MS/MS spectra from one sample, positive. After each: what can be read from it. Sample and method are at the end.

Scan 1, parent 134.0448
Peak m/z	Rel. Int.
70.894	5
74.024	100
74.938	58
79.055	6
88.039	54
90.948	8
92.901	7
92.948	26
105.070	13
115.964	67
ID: C4H7NO4, seen as [M+H]+; assigned to Aspartic acid, NC(CC(=O)O)C(=O)O. It comes off at 160 s.

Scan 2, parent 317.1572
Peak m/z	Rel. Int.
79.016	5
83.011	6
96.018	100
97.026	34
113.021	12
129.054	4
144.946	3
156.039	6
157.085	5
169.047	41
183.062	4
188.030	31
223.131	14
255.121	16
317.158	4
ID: Tentative formulas, best first: C13H26NaO7+ 0.36. It comes off at 199 s.

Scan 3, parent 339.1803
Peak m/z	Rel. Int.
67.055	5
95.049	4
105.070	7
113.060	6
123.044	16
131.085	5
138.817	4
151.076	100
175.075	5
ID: Best ion formula, uncertain: C18H27O6+. (p = 0.58). It comes off at 230 s.
Peak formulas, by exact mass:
m/z 67.055 C5H7+
m/z 95.049 C6H7O+
m/z 105.070 C8H9+
m/z 113.060 C6H9O2+
m/z 123.044 C7H7O2+
m/z 131.085 C10H11+
m/z 151.076 C9H11O2+
m/z 175.075 C11H11O2+

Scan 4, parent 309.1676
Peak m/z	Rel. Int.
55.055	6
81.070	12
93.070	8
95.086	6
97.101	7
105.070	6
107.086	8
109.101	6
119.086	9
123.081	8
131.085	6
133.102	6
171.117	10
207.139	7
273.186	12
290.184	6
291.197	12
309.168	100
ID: Best ion formula, uncertain: C15H26NaO5+. The call may need more than this one scan. (p = 0.54). It comes off at 243 s.
Peak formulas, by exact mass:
m/z 55.055 C4H7+
m/z 81.070 C6H9+
m/z 93.070 C7H9+
m/z 95.086 C7H11+
m/z 97.101 C7H13+
m/z 105.070 C8H9+
m/z 107.086 C8H11+
m/z 109.101 C8H13+
m/z 119.086 C9H11+
m/z 123.081 C8H11O+
m/z 131.085 C10H11+
m/z 133.102 C10H13+
m/z 171.117 C13H15+
m/z 207.139 C13H19O2+
m/z 309.168 C15H26NaO5+ precursor

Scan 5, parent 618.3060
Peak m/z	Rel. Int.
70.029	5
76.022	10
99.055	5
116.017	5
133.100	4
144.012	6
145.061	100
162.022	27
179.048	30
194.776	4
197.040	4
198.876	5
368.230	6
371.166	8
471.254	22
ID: By mass alone: 145.061 C5H9N2O3+, 70.029 C3H4NO+. It comes off at 268 s.

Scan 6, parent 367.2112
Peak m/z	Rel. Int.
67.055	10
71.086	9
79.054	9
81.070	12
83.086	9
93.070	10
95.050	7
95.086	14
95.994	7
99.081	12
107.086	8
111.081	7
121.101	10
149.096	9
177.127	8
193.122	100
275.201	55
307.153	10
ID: C20H31O6+; most likely C20H30O6 as [M+H]+. No structure assigned. (p = 0.84). It comes off at 273 s.
Peak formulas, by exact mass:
m/z 67.055 C5H7+
m/z 71.086 C5H11+
m/z 79.054 C6H7+
m/z 81.070 C6H9+
m/z 83.086 C6H11+
m/z 93.070 C7H9+
m/z 95.050 C6H7O+
m/z 95.086 C7H11+
m/z 99.081 C6H11O+
m/z 107.086 C8H11+
m/z 111.081 C7H11O+
m/z 121.101 C9H13+
m/z 149.096 C10H13O+
m/z 177.127 C12H17O+
m/z 193.122 C12H17O2+
m/z 275.201 C18H27O2+

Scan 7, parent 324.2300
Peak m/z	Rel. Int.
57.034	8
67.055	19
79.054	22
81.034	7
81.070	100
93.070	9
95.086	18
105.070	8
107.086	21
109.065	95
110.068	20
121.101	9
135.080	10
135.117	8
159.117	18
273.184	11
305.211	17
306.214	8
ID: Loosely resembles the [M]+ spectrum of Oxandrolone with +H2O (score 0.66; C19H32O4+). By mass alone: 159.117 C12H15+, 135.117 C10H15+, 135.080 C9H11O+, 121.101 C9H13+, 109.065 C7H9O+, 107.086 C8H11+, 105.070 C8H9+, 95.086 C7H11+, 93.070 C7H9+, 81.070 C6H9+, 81.034 C5H5O+, 79.054 C6H7+, 67.055 C5H7+, 57.034 C3H5O+. It comes off at 317 s.

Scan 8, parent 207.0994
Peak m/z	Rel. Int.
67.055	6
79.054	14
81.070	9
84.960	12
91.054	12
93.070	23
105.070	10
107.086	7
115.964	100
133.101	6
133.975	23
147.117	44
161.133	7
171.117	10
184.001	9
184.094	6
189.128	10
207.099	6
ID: By mass alone: 107.086 C8H11+, 93.070 C7H9+, 81.070 C6H9+, 79.054 C6H7+, 67.055 C5H7+. It comes off at 352 s.

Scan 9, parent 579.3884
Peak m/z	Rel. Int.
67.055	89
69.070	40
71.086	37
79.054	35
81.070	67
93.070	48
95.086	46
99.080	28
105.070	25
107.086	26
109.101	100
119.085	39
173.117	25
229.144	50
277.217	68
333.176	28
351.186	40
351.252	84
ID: Best ion formula, uncertain: C33H55O8+. (p = 0.70). It comes off at 362 s.
Peak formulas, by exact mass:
m/z 67.055 C5H7+
m/z 69.070 C5H9+
m/z 71.086 C5H11+
m/z 79.054 C6H7+
m/z 81.070 C6H9+
m/z 93.070 C7H9+
m/z 95.086 C7H11+
m/z 99.080 C6H11O+
m/z 105.070 C8H9+
m/z 107.086 C8H11+
m/z 109.101 C8H13+
m/z 119.085 C9H11+
m/z 173.117 C9H17O3+
m/z 229.144 C12H21O4+
m/z 277.217 C18H29O2+
m/z 351.252 C21H35O4+

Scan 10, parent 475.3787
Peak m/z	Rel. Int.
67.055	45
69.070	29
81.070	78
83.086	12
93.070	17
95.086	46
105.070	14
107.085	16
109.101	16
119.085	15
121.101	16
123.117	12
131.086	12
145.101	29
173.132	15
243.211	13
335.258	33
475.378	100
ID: Best ion formula, uncertain: C30H51O4+. It comes off at 363 s.
Peak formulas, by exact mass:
m/z 67.055 C5H7+
m/z 69.070 C5H9+
m/z 81.070 C6H9+
m/z 83.086 C6H11+
m/z 93.070 C7H9+
m/z 95.086 C7H11+
m/z 105.070 C8H9+
m/z 107.085 C8H11+
m/z 109.101 C8H13+
m/z 119.085 C9H11+
m/z 121.101 C9H13+
m/z 123.117 C9H15+
m/z 131.086 C10H11+
m/z 145.101 C11H13+
m/z 173.132 C13H17+
m/z 243.211 C18H27+
m/z 335.258 C21H35O3+
m/z 475.378 C30H51O4+ precursor

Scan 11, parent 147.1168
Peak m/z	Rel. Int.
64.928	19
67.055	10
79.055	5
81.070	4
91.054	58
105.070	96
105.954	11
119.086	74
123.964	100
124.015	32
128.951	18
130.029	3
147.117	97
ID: Best ion formula, uncertain: C11H15+. (p = 0.89). It comes off at 383 s.
Peak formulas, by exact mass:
m/z 67.055 C5H7+
m/z 79.055 C6H7+
m/z 81.070 C6H9+
m/z 91.054 C7H7+
m/z 105.070 C8H9+
m/z 119.086 C9H11+
m/z 147.117 C11H15+ precursor

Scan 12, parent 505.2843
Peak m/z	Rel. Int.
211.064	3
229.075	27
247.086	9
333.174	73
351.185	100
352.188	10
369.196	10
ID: Tentative formulas, best first: C26H41N4O4S+ 0.13. It comes off at 390 s.

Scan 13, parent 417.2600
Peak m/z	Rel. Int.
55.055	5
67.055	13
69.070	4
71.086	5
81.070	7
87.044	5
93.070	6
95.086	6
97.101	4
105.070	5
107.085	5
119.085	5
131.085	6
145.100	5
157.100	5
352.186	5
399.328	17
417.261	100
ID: By mass alone: 131.085 C10H11+, 119.085 C9H11+, 107.085 C8H11+, 105.070 C8H9+, 97.101 C7H13+, 95.086 C7H11+, 93.070 C7H9+, 87.044 C4H7O2+, 81.070 C6H9+, 71.086 C5H11+, 69.070 C5H9+, 67.055 C5H7+, 55.055 C4H7+. It comes off at 391 s.

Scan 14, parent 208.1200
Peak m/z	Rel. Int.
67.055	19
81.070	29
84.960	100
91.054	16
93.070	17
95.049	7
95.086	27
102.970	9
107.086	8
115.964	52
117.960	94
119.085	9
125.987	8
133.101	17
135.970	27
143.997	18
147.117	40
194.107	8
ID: By mass alone: 133.101 C10H13+. It comes off at 399 s.

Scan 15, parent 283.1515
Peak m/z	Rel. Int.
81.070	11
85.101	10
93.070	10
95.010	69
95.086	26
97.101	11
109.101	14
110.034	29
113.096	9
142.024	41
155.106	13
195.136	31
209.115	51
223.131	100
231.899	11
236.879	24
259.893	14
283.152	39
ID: Best ion formula, uncertain: C13H24NaO5+. (p = 0.66). It comes off at 427 s.
Peak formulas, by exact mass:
m/z 81.070 C6H9+
m/z 85.101 C6H13+
m/z 93.070 C7H9+
m/z 95.010 C3H4NaO2+
m/z 95.086 C7H11+
m/z 97.101 C7H13+
m/z 109.101 C8H13+
m/z 113.096 C7H13O+
m/z 155.106 C9H15O2+
m/z 195.136 C10H20NaO2+
m/z 209.115 C10H18NaO3+
m/z 223.131 C11H20NaO3+
m/z 283.152 C13H24NaO5+ precursor

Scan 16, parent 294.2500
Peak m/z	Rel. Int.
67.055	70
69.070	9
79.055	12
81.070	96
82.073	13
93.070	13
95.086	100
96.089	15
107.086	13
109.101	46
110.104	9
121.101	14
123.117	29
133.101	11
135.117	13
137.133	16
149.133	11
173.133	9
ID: Best ion formula, uncertain: C19H33O2+. The selected precursor is its M+1 isotope peak. (p = 0.50). It comes off at 454 s.

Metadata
Sample origin: Mus musculus
Mass spectrometer: Q Exactive
Preparation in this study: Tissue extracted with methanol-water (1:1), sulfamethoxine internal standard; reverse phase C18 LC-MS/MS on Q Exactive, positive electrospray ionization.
Run details: method: C18 reverse phase, positive ESI, Q Exactive; extract: methanol-water (1:1); material: ovary; sex: female
Data set: ABX 3D Mouse Plates 17-21
